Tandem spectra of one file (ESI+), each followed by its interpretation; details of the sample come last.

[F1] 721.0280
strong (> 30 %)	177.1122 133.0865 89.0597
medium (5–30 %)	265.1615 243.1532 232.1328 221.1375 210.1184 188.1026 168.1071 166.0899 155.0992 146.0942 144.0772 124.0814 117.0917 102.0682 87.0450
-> By mass alone: 117.0917 C6H13O2+, 89.0597 C4H9O2+, 87.0450 C4H7O2+. Retention time: 259 s.

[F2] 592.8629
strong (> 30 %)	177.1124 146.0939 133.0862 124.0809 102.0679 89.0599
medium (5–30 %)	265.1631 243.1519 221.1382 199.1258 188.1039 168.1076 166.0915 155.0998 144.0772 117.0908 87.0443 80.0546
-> By mass alone: 89.0599 C4H9O2+, 87.0443 C4H7O2+. Retention time: 259 s.

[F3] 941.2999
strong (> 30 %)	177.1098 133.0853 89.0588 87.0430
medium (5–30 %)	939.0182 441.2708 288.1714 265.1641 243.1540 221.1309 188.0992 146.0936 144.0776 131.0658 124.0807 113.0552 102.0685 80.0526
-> By mass alone: 89.0588 C4H9O2+, 87.0430 C4H7O2+. Retention time: 261 s.

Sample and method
Source: Homo sapiens
MS platform: impact
Time: day 18
Extract: ethanol-water (9:1)
Method: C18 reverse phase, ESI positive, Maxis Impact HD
Material: feces
Clinical group: healthy
Title: Malawi Legume Study
Tags: Stool, metabolomics
